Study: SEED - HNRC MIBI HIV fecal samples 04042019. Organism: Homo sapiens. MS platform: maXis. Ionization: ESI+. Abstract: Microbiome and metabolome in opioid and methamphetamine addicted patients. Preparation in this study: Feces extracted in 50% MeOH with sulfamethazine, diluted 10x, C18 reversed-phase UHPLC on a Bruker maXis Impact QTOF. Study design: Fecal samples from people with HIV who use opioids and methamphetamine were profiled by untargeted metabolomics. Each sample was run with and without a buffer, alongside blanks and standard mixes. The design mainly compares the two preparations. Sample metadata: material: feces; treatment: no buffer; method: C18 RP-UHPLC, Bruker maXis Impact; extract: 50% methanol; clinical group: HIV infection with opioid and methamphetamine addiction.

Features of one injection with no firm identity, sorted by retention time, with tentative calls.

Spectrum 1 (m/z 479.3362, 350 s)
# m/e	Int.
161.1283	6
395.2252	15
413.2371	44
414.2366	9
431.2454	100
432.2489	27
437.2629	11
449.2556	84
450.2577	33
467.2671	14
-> Tentative composition C28H47O6+. This scan alone may not settle the call. Some main peaks are unassigned, so the spectrum may be mixed.

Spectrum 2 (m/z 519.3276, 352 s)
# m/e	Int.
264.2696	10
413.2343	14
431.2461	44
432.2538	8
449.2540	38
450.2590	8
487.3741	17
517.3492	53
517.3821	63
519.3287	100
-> Tentative composition C30H47O7+. This scan alone may not settle the call.

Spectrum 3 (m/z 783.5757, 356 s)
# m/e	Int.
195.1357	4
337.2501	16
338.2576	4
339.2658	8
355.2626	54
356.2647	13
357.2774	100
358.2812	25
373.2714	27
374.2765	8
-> [M+H]+ of C48H78O8; a weak lead is CC(CCC(=O)O)C1CCC2C3C(O)CC4CC(OC(=O)CCC(C)C5CCC6C7C(O)CC8CC(O)CCC8(C)C7CC(O)C56C)CCC4(C)C3CCC12C or something close to it.
Candidates for C48H78O8 [M+H]+, with the chance of each: CC(CCC(=O)O)C1CCC2C3C(O)CC4CC(OC(=O)CCC(C)C5CCC6C7C(O)CC8CC(O)CCC8(C)C7CC(O)C56C)CCC4(C)C3CCC12C, p=0.36; CC(CCC(=O)OC1CCC2(C)C(C1)CC(O)C1C2CC(O)C2(C)C(C(C)CCC(=O)O)CCC12)C1CCC2C3CCC4CC(O)CCC4(C)C3CC(O)C12C, p=0.10; CC(CCC(=O)OC1CCC2(C)C(C1)CC(O)C1C2CC(O)C2(C)C(C(C)CCC(=O)O)CCC12)C1CCC2C3C(O)CC4CC(O)CCC4(C)C3CCC12C, p=0.07; something else, p=0.47

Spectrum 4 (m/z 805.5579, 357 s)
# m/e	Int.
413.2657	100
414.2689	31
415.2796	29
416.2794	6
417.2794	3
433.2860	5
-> [M+Na]+ of C48H78O8; a weak lead is CC(CCC(=O)O)C1CCC2C3C(O)CC4CC(OC(=O)CCC(C)C5CCC6C7C(O)CC8CC(O)CCC8(C)C7CC(O)C56C)CCC4(C)C3CCC12C or something close to it. This ion alone may not settle the call.

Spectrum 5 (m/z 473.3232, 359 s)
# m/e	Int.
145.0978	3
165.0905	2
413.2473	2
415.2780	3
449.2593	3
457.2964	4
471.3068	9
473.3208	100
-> Tentative composition C27H46NaO5+. This scan alone may not settle the call.

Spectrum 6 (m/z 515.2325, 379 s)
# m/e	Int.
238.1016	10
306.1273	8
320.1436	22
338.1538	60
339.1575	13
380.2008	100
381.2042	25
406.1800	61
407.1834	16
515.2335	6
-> Ion C31H32FN2O4+, likely [M+H]+ of C31H31FN2O4; structure open.
Candidates for C31H31FN2O4 [M+H]+, with the chance of each: CC(C)c1c(C(=O)Nc2ccc(O)cc2)c(-c2ccccc2)c(-c2ccc(F)cc2)n1CCCCC(=O)O (in silico), p=0.16; something else, p=0.84

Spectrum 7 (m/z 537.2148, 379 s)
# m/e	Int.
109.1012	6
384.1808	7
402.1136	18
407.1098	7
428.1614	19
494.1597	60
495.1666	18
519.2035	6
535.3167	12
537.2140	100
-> Losses from the precursor: H2O to 519.2035, C3H6 to 495.1666. Ion C31H31FN2NaO4+, likely [M+Na]+ of C31H31FN2O4; structure open. This ion alone may not settle the call.

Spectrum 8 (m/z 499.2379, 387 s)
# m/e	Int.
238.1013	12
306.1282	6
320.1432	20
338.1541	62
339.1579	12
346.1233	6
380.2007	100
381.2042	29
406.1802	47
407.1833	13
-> Tentatively CC(C)c1c(C(=O)Nc2ccccc2)c(-c2ccccc2)c(-c2ccc(F)cc2)n1CCCCC(=O)O (C31H31FN2O3, [M+H]+). Class: Pyrroles. This scan alone may not settle the call.
Candidates for C31H31FN2O3 [M+H]+, with the chance of each: CC(C)c1c(C(=O)Nc2ccccc2)c(-c2ccccc2)c(-c2ccc(F)cc2)n1CCCCC(=O)O, p=0.69; something else, p=0.31

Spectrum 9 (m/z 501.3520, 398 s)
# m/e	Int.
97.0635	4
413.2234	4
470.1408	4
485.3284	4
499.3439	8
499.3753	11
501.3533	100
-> Ion formula C29H50NaO5+; adduct and structure open. This ion alone may not settle the call.

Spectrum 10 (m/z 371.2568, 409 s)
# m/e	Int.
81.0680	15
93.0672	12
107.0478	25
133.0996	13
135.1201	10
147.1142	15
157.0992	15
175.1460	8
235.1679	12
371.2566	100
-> Ion C24H35O3+, likely [M+H]+ of C24H34O3; structure open. Class: Steroids and steroid derivatives.
Candidates for C24H34O3 [M+H]+, with the chance of each: CC(CCC(=O)O)C1CCC2C3C(=O)C=C4C=CCCC4(C)C3CCC12C (in silico), p=0.11; CC12CCC(O)CC1=CC(=O)C1C2CCC2(C)C1CC(O)C2C1=CCCC1, p=0.10; CC(CCC(=O)O)C1CCC2C3=CC=C4CC(=O)CCC4(C)C3CCC21C, p=0.06; something else, p=0.73

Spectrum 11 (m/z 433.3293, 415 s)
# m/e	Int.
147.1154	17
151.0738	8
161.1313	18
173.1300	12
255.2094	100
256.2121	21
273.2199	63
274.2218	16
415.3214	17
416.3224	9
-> [M+H]+ of C27H44O4; a weak lead is Barbourgenin, CC1C2C(CC3C4CCC5CC(O)CCC5(C)C4CCC32C)OC12CCC(CO)CO2 or something close to it.

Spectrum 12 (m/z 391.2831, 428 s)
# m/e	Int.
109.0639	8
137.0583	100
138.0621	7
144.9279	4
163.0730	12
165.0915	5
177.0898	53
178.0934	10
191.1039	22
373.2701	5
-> Ion C24H39O4+, likely [M+H]+ of C24H38O4; structure open.

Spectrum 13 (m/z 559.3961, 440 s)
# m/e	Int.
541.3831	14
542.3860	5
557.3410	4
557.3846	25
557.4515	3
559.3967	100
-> Losses from the precursor: H2O to 541.3831. Tentative composition C32H56NaO6+. This scan alone may not settle the call.

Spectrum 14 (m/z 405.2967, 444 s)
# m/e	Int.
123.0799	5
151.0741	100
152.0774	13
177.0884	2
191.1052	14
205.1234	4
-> [M+H]+ of C25H40O4; probably 11'-Carboxy-gamma-chromanol, Cc1c(O)cc2c(c1C)OC(C)(CCCC(C)CCCC(C)CCC(=O)O)CC2 or a near isomer. Class: Prenol lipids.
Candidates for C25H40O4 [M+H]+, with the chance of each: 11'-Carboxy-gamma-chromanol, Cc1c(O)cc2c(c1C)OC(C)(CCCC(C)CCCC(C)CCC(=O)O)CC2, p=0.71; something else, p=0.29

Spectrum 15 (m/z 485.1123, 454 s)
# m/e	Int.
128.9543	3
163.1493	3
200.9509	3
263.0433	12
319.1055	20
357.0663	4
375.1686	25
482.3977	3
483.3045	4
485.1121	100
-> Tentative composition C23H21F3N2NaO3S+. This ion alone may not settle the call.
